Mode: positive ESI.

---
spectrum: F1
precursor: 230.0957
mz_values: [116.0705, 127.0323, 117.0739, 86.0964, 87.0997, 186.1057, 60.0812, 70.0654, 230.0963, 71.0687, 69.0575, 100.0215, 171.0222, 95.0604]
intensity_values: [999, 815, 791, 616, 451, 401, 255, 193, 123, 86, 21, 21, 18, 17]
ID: Best ion formula, uncertain: C9H16N3O2S+. tR 1.0 min.
Peak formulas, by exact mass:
60.0812 = C3H10N+
70.0654 = C4H8N+
86.0964 = C5H12N+
116.0705 = C5H10NO2+
117.0739 = C6H13S+
127.0323 = C5H7N2S+
186.1057 = C8H16N3S+ loss of CO2
230.0963 = C9H16N3O2S+ precursor

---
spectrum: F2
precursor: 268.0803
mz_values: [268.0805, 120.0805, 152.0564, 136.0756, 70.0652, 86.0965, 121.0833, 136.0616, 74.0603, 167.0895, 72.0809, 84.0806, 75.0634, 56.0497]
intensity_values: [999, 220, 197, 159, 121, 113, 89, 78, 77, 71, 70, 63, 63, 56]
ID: Ion C11H11N5NaO2+, likely [M+Na]+ of C11H11N5O2; structure open. Another ion of the same compound would help confirm this. tR 0.9 min.
Peak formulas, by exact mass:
56.0497 = C3H6N+
70.0652 = C4H8N+
74.0603 = C3H8NO+
120.0805 = C8H10N+
136.0616 = C5H6N5+
136.0756 = C8H10NO+
152.0564 = C5H6N5O+
268.0805 = C11H11N5NaO2+ precursor

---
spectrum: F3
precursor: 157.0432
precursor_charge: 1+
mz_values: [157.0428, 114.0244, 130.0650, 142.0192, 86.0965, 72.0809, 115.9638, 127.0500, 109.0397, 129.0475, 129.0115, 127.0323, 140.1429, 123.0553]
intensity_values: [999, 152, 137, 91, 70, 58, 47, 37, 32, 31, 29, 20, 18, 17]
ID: Best ion formula, uncertain: C6H9N2OS+. tR 1.2 min.
Possible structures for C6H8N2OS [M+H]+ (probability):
2-methoxy-3-methylsulfanylpyrazine, COc1nccnc1SC, p=6%
5-methyl-2-methylsulfanyl-1H-imidazole-4-carbaldehyde, CSc1nc(C=O)c(C)[nH]1, p=4%
3-methyl-2-methylsulfanylimidazole-4-carbaldehyde, CSc1ncc(C=O)n1C, p=3%
none of these, p=87%
Peak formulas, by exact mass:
109.0397 = C5H5N2O+ loss of CH4S
123.0553 = C6H7N2O+ loss of H2S
127.0323 = C5H7N2S+ loss of CH2O
129.0115 = C4H5N2OS+ loss of C2H4
129.0475 = C5H9N2S+ loss of CO
142.0192 = C5H6N2OS+•
157.0428 = C6H9N2OS+ precursor

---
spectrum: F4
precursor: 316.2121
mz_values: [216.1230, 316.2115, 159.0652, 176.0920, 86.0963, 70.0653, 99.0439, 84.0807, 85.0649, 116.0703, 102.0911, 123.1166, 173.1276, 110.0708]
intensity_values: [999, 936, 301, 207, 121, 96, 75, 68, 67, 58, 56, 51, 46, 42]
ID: Tentatively COC(=O)CCC(=O)OCCN1C(C)(C)CC(O)CC1(C)C (C16H29NO5, [M+H]+). tR 1.2 min.
Possible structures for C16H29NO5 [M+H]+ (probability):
COC(=O)CCC(=O)OCCN1C(C)(C)CC(O)CC1(C)C, p=63%
C=C(CC(=O)OC)OOCCN1C(C)(C)CC(O)CC1(C)C, p=6%
COC(=O)CCC(=O)OCCN1C(C)(C)CCC(O)C1(C)C, p=3%
none of these, p=28%
Peak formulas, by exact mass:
70.0653 = C4H8N+
84.0807 = C5H10N+
85.0649 = C5H9O+
86.0963 = C5H12N+
99.0439 = C5H7O2+
102.0911 = C5H12NO+
116.0703 = C5H10NO2+
123.1166 = C9H15+
159.0652 = C7H11O4+
176.0920 = C7H14NO4+
216.1230 = C10H18NO4+
316.2115 = C16H30NO5+ precursor

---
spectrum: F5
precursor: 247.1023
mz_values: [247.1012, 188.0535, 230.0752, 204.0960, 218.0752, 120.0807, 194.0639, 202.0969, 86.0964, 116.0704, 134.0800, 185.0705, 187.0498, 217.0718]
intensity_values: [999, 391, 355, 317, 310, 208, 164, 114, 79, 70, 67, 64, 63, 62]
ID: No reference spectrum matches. Formula: undetermined. Precursor loses NH3 to 230.0752, HNCO to 204.0960. Low-mass fragments fit 120.0807 C8H10N+, 116.0704 C5H10NO2+. Commonly read as 120.0807 (phenylalanine immonium), though other structures fit. tR 1.0 min.

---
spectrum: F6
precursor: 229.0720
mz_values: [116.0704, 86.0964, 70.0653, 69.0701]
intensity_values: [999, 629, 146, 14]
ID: The ion is C11H9N4O2+. This scan alone may not settle the call. tR 0.9 min.

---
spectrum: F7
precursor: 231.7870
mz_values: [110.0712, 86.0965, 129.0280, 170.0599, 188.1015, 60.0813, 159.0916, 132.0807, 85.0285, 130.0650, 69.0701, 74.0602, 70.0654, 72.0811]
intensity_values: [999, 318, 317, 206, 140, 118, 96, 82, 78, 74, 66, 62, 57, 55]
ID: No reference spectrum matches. Formula: undetermined. tR 0.8 min.

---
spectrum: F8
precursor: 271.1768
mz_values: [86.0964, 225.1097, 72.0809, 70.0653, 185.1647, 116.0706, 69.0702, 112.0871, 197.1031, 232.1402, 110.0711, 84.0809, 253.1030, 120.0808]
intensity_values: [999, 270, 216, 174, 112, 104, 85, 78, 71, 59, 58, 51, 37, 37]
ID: Ion C12H23N4O3+, likely [M+H]+ of C12H22N4O3; structure open. Class: Carboxylic acids and derivatives. This scan alone may not settle the call. tR 1.0 min.
Possible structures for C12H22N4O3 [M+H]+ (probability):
CNC(=N)NCCCC(NC(=O)C=C(C)C)C(=O)O (in silico), p=14%
none of these, p=86%
Peak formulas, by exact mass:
69.0702 = C5H9+
70.0653 = C4H8N+
72.0809 = C4H10N+
84.0809 = C5H10N+
86.0964 = C5H12N+
110.0711 = C5H8N3+
112.0871 = C5H10N3+
116.0706 = C5H10NO2+
185.1647 = C10H21N2O+ loss of C2H2N2O2
197.1031 = C8H13N4O2+ loss of C4H10O
225.1097 = C10H15N3O3+•

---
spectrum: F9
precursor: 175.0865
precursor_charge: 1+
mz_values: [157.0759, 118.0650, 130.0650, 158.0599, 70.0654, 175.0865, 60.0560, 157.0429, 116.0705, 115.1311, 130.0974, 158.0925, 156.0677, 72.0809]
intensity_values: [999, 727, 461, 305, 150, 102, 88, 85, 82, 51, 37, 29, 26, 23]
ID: Tentatively 2-amino-1-(1H-indol-3-yl)ethanone, NCC(=O)c1c[nH]c2ccccc12 (C10H10N2O, [M+H]+). tR 0.8 min.
Possible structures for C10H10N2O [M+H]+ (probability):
2-amino-1-(1H-indol-3-yl)ethanone, NCC(=O)c1c[nH]c2ccccc12, p=67%
none of these, p=33%
Peak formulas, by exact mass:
70.0654 = C4H8N+
118.0650 = C8H8N+ loss of C2H3NO
130.0650 = C9H8N+ loss of CH3NO
157.0759 = C10H9N2+ loss of H2O
158.0599 = C10H8NO+ loss of NH3
175.0865 = C10H11N2O+ precursor

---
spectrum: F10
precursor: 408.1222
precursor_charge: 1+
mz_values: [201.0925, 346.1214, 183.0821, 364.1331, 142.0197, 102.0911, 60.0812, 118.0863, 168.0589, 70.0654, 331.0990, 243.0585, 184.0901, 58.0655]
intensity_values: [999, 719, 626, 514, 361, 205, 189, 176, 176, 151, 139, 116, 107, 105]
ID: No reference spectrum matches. Formula candidates: C18H22N3O6S+ (100% of fragment height). The first would be C18H21N3O6S as [M+H]+. Under C18H22N3O6S+: fragment formulas: 364.1331 C17H22N3O4S+, 346.1214 C17H20N3O3S+, 243.0585 C13H11N2OS+, 184.0901 C8H14N3S+, 168.0589 C7H10N3S+, 118.0863 C5H12NO2+, 102.0911 C5H12NO+, 70.0654 C4H8N+, 60.0812 C3H10N+, 58.0655 C3H8N+. Precursor loses CO2 to 364.1331. tR 1.0 min.

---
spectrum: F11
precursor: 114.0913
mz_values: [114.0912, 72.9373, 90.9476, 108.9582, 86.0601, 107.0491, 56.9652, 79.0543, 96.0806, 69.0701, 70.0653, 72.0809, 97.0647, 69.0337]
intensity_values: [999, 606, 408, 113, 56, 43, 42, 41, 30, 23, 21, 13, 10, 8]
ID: Best ion formula, uncertain: C6H12NO+. Some main peaks are unassigned, so the spectrum may be mixed. tR 1.0 min.

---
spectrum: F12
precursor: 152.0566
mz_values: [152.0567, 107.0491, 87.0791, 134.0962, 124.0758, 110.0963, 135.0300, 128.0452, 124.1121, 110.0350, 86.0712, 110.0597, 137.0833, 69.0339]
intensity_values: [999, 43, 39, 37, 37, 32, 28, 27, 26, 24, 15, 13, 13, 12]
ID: Best ion formula, uncertain: C5H6N5O+. tR 1.1 min.

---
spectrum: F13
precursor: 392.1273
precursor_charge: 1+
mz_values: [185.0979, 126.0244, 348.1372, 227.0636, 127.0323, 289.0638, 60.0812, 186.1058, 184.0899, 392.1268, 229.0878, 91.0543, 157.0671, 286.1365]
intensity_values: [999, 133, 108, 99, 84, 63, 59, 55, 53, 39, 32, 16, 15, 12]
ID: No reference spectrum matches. Formula candidates: C18H22N3O5S+ (100% of fragment height). The first would be C18H21N3O5S as [M+H]+. Under C18H22N3O5S+: peaks explained: 348.1372 C17H22N3O3S+, 289.0638 C14H13N2O3S+, 227.0636 C13H11N2S+, 186.1058 C8H16N3S+, 184.0899 C8H14N3S+, 127.0323 C5H7N2S+, 60.0812 C3H10N+. Precursor loses CO2 to 348.1372. tR 0.9 min.

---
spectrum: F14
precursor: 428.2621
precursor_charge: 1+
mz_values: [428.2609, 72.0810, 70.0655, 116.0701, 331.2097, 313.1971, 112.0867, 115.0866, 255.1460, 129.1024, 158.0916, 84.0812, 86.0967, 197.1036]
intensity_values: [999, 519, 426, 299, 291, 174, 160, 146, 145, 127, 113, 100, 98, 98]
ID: Ion C18H34N7O5+, likely [M+H]+ of C18H33N7O5; structure open. tR 0.8 min.
Possible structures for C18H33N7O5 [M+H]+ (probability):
CC(C)C(N)C(=O)NCC(=O)NC(CCCNC(=N)N)C(=O)N1CCCC1C(=O)O (in silico), p=10%
none of these, p=90%
Peak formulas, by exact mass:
70.0655 = C4H8N+
72.0810 = C4H10N+
84.0812 = C5H10N+
86.0967 = C5H12N+
112.0867 = C5H10N3+
115.0866 = C5H11N2O+
116.0701 = C5H10NO2+
129.1024 = C6H13N2O+
158.0916 = C6H12N3O2+
197.1036 = C8H13N4O2+
313.1971 = C13H25N6O3+
428.2609 = C18H34N7O5+ precursor

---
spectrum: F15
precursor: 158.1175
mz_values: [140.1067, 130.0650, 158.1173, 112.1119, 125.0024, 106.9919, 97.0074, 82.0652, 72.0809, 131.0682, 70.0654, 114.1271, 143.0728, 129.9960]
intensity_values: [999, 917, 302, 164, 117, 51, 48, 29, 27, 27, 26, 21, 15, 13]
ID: Ion C8H16NO2+, likely [M+H]+ of C8H15NO2; structure open. tR 0.9 min.
Possible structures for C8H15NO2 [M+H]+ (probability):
1-[(2S)-2-hydroxypropyl]piperidin-2-one, CC(O)CN1CCCCC1=O, p=25%
none of these, p=75%
Peak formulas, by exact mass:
112.1119 = C7H14N+ loss of CH2O2
140.1067 = C8H14NO+ loss of H2O
158.1173 = C8H16NO2+ precursor

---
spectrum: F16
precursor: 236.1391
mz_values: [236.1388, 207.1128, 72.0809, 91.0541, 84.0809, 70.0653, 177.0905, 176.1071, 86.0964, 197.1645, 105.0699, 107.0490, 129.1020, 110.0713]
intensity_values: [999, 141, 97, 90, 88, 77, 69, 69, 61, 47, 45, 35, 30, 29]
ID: Best ion formula, uncertain: C12H18N3O2+. tR 1.1 min.
Peak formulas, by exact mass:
70.0653 = C4H8N+
72.0809 = C4H10N+
84.0809 = C5H10N+
86.0964 = C5H12N+
91.0541 = C7H7+
105.0699 = C8H9+
107.0490 = C7H7O+
110.0713 = C5H8N3+
129.1020 = C6H13N2O+
176.1071 = C11H14NO+ loss of CH4N2O
177.0905 = C11H13O2+ loss of CH5N3
207.1128 = C11H15N2O2+ loss of CH3N
236.1388 = C12H18N3O2+ precursor

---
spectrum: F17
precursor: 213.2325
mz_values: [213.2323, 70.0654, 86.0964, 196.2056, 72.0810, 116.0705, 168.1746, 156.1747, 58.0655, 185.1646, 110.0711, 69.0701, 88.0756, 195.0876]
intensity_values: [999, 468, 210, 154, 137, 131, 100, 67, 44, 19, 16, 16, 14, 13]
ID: Tentatively CCCCCC=CCCCNCCCN or a related isomer (C13H28N2, [M+H]+). tR 1.1 min.
Possible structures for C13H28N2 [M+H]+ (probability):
CCCCCC=CCCCNCCCN, p=56%
3-[(3R)-3-methylazecan-1-yl]propan-1-amine, CC1CCCCCCCN(CCCN)C1, p=6%
none of these, p=38%
Peak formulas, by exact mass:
58.0655 = C3H8N+
70.0654 = C4H8N+
72.0810 = C4H10N+
86.0964 = C5H12N+
156.1747 = C10H22N+ loss of C3H7N
168.1746 = C11H22N+ loss of C2H7N
196.2056 = C13H26N+ loss of NH3
213.2323 = C13H29N2+ precursor

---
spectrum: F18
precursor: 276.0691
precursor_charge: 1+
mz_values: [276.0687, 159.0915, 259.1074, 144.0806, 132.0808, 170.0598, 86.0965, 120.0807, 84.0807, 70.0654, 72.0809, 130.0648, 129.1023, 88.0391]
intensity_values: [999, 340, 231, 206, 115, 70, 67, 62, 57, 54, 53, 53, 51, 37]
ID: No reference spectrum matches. Formula: undetermined. Low-mass fragments fit 144.0806 C10H10N+, 132.0808 C9H10N+, 130.0648 C9H8N+, 120.0807 C8H10N+, 88.0391 C3H6NO2+, 72.0809 C4H10N+, 70.0654 C4H8N+. Commonly read as 130.0648 (indole methylene), 120.0807 (phenylalanine immonium), 70.0654 (proline immonium), though other structures fit. tR 1.2 min.

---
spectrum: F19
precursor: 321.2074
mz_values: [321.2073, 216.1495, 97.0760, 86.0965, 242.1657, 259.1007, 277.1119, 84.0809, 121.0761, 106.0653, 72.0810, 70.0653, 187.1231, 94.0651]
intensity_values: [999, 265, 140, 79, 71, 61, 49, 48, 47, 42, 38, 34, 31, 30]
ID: Best ion formula, uncertain: C20H25N4+. tR 1.0 min.
Peak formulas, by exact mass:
70.0653 = C4H8N+
72.0810 = C4H10N+
84.0809 = C5H10N+
86.0965 = C5H12N+
94.0651 = C6H8N+
97.0760 = C5H9N2+
106.0653 = C7H8N+
121.0761 = C7H9N2+
187.1231 = C12H15N2+
216.1495 = C13H18N3+
242.1657 = C15H20N3+ loss of C5H5N
321.2073 = C20H25N4+ precursor

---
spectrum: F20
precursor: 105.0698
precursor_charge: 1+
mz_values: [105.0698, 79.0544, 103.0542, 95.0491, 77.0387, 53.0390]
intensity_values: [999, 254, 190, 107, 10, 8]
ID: The ion is C8H9+. tR 1.1 min.

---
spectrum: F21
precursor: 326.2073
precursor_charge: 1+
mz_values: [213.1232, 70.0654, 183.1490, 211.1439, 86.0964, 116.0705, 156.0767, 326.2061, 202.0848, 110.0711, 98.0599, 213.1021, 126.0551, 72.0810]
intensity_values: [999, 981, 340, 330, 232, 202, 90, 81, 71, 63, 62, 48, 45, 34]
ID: Tentatively Ile-Pro-Pro, CCC(C)C(N)C(=O)N1CCCC1C(=O)N1CCCC1C(=O)O or a related isomer (C16H27N3O4, [M+H]+). tR 1.1 min.
Possible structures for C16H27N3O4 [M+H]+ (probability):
Ile-Pro-Pro, CCC(C)C(N)C(=O)N1CCCC1C(=O)N1CCCC1C(=O)O, p=56%
Leu-Pro-Pro, CC(C)CC(N)C(=O)N1CCCC1C(=O)N1CCCC1C(=O)O, p=13%
none of these, p=31%
Peak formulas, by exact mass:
70.0654 = C4H8N+
86.0964 = C5H12N+
98.0599 = C5H8NO+
110.0711 = C5H8N3+
116.0705 = C5H10NO2+
126.0551 = C6H8NO2+
156.0767 = C6H10N3O2+
183.1490 = C10H19N2O+
211.1439 = C11H19N2O2+
213.1021 = C13H13N2O+
213.1232 = C10H17N2O3+
326.2061 = C16H28N3O4+ precursor

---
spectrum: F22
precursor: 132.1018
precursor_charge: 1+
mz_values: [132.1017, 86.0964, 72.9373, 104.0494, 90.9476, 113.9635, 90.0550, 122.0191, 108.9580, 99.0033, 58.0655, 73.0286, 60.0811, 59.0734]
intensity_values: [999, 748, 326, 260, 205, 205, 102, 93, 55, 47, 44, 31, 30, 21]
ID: Tentatively Leucine, CC(C)CC(N)C(=O)O or a related isomer (C6H13NO2, [M+H]+). tR 1.1 min.

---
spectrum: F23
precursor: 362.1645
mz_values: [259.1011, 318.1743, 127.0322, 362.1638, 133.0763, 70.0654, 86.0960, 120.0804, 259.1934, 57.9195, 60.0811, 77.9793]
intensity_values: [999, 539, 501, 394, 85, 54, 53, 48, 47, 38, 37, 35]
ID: Best ion formula, uncertain: C17H24N5O2S+. tR 0.9 min.
Peak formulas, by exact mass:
70.0654 = C4H8N+
86.0960 = C5H12N+
120.0804 = C8H10N+
127.0322 = C5H7N2S+
133.0763 = C8H9N2+
259.1011 = C13H15N4S+
318.1743 = C16H24N5S+ loss of CO2
362.1638 = C17H24N5O2S+ precursor

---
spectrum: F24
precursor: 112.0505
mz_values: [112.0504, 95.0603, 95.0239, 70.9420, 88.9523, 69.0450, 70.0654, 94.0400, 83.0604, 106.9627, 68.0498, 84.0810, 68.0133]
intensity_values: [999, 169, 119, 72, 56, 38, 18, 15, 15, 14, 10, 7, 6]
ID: Ion C4H6N3O+, likely [M+H]+ of C4H5N3O; structure open. tR 1.0 min.

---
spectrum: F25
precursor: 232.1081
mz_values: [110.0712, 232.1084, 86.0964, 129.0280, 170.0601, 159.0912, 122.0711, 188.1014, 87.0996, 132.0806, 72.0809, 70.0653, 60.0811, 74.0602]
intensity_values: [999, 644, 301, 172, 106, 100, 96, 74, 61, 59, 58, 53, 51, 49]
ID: Ion C12H14N3O2+, likely [M+H]+ of C12H13N3O2; structure open. This scan alone may not settle the call. tR 0.9 min.
Possible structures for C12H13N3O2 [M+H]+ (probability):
Preclathridine A, Cn1cc(Cc2ccc3c(c2)OCO3)nc1N, p=34%
4-(1,3-benzodioxol-5-ylmethyl)-5-methyl-1H-imidazol-2-amine, Cc1[nH]c(N)nc1Cc1ccc2c(c1)OCO2, p=21%
none of these, p=45%
Peak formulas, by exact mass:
70.0653 = C4H8N+
72.0809 = C4H10N+
74.0602 = C3H8NO+
110.0712 = C5H8N3+
122.0711 = C6H8N3+
132.0806 = C9H10N+
159.0912 = C10H11N2+ loss of C2H3NO2
170.0601 = C11H8NO+ loss of CH6N2O
232.1084 = C12H14N3O2+ precursor

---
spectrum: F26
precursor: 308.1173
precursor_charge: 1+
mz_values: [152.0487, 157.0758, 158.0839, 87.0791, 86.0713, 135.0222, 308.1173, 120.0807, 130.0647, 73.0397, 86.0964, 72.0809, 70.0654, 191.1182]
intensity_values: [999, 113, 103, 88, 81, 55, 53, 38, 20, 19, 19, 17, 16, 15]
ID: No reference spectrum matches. Formula candidates: C13H18N5O2S+ (97% of fragment height). The first would be C13H17N5O2S as [M+H]+. Under C13H18N5O2S+: assigned ions: 157.0758 C10H9N2+, 86.0713 C3H8N3+. tR 1.1 min.

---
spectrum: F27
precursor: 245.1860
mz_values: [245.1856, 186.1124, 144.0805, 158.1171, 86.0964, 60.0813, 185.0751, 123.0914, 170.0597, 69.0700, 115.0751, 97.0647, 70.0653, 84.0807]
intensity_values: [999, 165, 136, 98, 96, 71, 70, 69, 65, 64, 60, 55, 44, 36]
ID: Best ion formula, uncertain: C12H25N2O3+. This scan alone may not settle the call. tR 1.0 min.
Peak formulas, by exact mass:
60.0813 = C3H10N+
69.0700 = C5H9+
70.0653 = C4H8N+
84.0807 = C5H10N+
86.0964 = C5H12N+
97.0647 = C6H9O+
115.0751 = C6H11O2+
123.0914 = C7H11N2+
158.1171 = C8H16NO2+ loss of C4H9NO
186.1124 = C9H16NO3+ loss of C3H9N
245.1856 = C12H25N2O3+ precursor

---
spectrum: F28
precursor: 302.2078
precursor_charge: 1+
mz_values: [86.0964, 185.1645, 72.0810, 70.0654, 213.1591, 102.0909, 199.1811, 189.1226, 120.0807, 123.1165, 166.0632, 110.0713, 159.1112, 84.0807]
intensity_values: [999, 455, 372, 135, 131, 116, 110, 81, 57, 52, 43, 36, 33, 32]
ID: Tentatively Ile-Val-Ala, CCC(C)C(N)C(=O)NC(C(=O)NC(C)C(=O)O)C(C)C or a related isomer (C14H27N3O4, [M+H]+). tR 0.9 min.
Possible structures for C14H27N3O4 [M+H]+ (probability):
Ile-Val-Ala, CCC(C)C(N)C(=O)NC(C(=O)NC(C)C(=O)O)C(C)C, p=24%
Val-Ile-Ala, CCC(C)C(NC(=O)C(N)C(C)C)C(=O)NC(C)C(=O)O, p=4%
Leu-Val-Ala, CC(C)CC(N)C(=O)NC(C(=O)NC(C)C(=O)O)C(C)C, p=3%
none of these, p=69%
Peak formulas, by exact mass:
70.0654 = C4H8N+
72.0810 = C4H10N+
86.0964 = C5H12N+
102.0909 = C5H12NO+
120.0807 = C8H10N+
123.1165 = C9H15+
185.1645 = C10H21N2O+
189.1226 = C8H17N2O3+
199.1811 = C11H23N2O+
213.1591 = C11H21N2O2+ loss of C3H7NO2

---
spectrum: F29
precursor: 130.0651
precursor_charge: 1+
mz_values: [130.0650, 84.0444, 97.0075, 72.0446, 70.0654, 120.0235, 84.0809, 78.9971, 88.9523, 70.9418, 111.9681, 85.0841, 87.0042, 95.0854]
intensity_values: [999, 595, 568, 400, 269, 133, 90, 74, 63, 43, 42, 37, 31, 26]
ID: Best ion formula, uncertain: C9H8N+. Some main peaks are unassigned, so the spectrum may be mixed. tR 1.2 min.

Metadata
Source given for the study: environmental samples
MS platform: Q Exactive
Method: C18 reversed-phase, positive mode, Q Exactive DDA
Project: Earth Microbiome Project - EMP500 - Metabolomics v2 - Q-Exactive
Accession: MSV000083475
